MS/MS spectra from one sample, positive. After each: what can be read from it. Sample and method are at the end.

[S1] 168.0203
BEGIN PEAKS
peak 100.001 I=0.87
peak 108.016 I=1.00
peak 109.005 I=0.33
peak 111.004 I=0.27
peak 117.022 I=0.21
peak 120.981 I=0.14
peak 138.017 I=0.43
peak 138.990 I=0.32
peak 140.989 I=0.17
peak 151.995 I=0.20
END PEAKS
Reads as magnesium adduct ion (MgC5H8N2OS+). Estimated probability 0.67. Retention 36 s.

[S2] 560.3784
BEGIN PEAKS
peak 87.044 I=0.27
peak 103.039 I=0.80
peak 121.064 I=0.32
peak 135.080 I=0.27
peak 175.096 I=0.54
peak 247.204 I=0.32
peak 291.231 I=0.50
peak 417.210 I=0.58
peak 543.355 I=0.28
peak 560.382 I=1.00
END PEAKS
Tentatively CCCCCCCCCc1ccc(OCCOCCOCCOCCOCCOCCOCC(=O)O)cc1 or a related isomer (C29H50O9, [M+NH4]+). Estimated probability 0.52. Retention 247 s.
Annotated peaks: 560.382 C29H54NO9+ precursor | 543.355 C29H51O9+ (NH3 lost) | 417.210 C20H33O9+ | 291.231 C19H31O2+ | 247.204 C17H27O+ | 175.096 C8H15O4+ | 135.080 C9H11O+ | 121.064 C8H9O+ | 103.039 C4H7O3+ | 87.044 C4H7O2+
Structure candidates for C29H50O9 [M+NH4]+, most likely first: 36% CCCCCCCCCc1ccc(OCCOCCOCCOCCOCCOCCOCC(=O)O)cc1 | 8% CCC(C)CCC(CC)c1ccc(OCCOCCOCCOCCOCCOCCOCC(=O)O)cc1 | 56% other

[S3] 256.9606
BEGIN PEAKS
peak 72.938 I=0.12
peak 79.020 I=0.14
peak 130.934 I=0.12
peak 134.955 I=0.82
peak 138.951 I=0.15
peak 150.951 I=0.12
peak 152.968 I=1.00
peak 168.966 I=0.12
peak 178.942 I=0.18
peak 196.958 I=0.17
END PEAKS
Reads as inorganic or metal-containing ion. Estimated probability 0.80. Retention 479 s.

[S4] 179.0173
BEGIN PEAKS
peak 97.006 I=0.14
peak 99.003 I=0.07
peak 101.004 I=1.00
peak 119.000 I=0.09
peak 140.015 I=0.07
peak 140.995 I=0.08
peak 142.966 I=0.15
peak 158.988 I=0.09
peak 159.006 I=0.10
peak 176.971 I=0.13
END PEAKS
Best ion formula, uncertain: C4H12NaO2S2+. A better scan would help confirm this. Estimated probability 0.68. Retention 67 s.
Annotated peaks: 119.000 C4H7S2+ (H5NaO2 lost) | 101.004 C2H6NaOS+ (C2H6OS lost)

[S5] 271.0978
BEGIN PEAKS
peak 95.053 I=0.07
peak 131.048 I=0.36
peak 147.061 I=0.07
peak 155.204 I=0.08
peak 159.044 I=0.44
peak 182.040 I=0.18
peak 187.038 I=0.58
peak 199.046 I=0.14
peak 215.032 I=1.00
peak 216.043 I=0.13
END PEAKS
Best ion formula, uncertain: C16H15O4+. Estimated probability 0.75. Retention 205 s.
Annotated peaks: 215.032 C12H7O4+ (C4H8 lost) | 187.038 C11H7O3+ (C5H8O lost) | 159.044 C10H7O2+ | 131.048 C9H7O+
Structure candidates for C16H14O4 [M+H]+, most likely first: 13% Alloisoimperatorin, CC(C)=CCc1c2occc2c(O)c2ccc(=O)oc12 | 4% 2-hydroxy-3-(3-methylbut-2-enyl)furo[3,2-g]chromen-7-one, CC(C)=CCc1c(O)oc2cc3oc(=O)ccc3cc12 | 83% other

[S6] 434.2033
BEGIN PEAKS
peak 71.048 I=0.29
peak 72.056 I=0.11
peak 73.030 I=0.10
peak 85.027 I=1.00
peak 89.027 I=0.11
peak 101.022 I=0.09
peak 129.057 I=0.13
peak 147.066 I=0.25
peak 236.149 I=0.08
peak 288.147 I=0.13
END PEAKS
Likely formula C19H28O10 ([M+NH4]+, ion C19H32NO10+). Estimated probability 0.80. Retention 121 s.
Annotated peaks: 288.147 C13H22NO6+ | 236.149 C10H22NO5+ | 147.066 C6H11O4+ | 101.022 C4H5O3+ | 85.027 C4H5O2+ | 71.048 C4H7O+
Structure candidates for C19H28O10 [M+NH4]+, most likely first: 34% Cc1ccc(OC2OC(COC3OC(C)C(O)C(O)C3O)C(O)C(O)C2O)cc1 | 19% hydrangeifolin I, CC1OC(OCC2OC(OCc3ccccc3)C(O)C(O)C2O)C(O)C(O)C1O | 5% COc1ccc(OC2OC(C)C(O)C(O)C2OC2OC(C)C(O)C(O)C2O)cc1 | 4% CC1OC(OC2C(OCc3ccccc3)OC(CO)C(O)C2O)C(O)C(O)C1O | 38% other

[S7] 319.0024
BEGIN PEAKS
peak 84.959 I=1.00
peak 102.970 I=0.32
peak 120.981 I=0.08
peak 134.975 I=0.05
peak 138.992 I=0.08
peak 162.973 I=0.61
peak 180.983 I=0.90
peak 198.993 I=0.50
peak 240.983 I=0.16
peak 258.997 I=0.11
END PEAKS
Reads as inorganic or metal-containing ion. Estimated probability 0.80. Retention 480 s.

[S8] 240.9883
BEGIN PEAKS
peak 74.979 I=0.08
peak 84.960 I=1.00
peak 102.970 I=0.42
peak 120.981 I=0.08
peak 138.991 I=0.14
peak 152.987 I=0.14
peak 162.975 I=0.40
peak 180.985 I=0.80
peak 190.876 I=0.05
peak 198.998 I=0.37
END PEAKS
Reads as inorganic or metal-containing ion. Estimated probability 0.80. Retention 472 s.

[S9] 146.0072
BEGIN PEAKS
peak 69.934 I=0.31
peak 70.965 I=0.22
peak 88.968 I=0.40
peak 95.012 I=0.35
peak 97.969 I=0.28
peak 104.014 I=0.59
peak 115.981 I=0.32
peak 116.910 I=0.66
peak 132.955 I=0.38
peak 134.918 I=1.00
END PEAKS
Reads as inorganic or metal-containing ion. A better scan would help confirm this. Estimated probability 0.67. Retention 471 s.

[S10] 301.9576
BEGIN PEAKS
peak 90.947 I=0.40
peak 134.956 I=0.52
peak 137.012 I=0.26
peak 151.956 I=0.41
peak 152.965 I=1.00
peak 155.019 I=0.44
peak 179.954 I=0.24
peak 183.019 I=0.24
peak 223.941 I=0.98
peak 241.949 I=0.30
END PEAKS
Reads as inorganic or metal-containing ion. Estimated probability 0.80. Retention 482 s.

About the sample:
MS platform: Maxis II HD Bruker q-TOF
Run type: standard
Material: 5,7-dihydroxy-2-phenyl-2,3-dihydrochromen-4-one
Title: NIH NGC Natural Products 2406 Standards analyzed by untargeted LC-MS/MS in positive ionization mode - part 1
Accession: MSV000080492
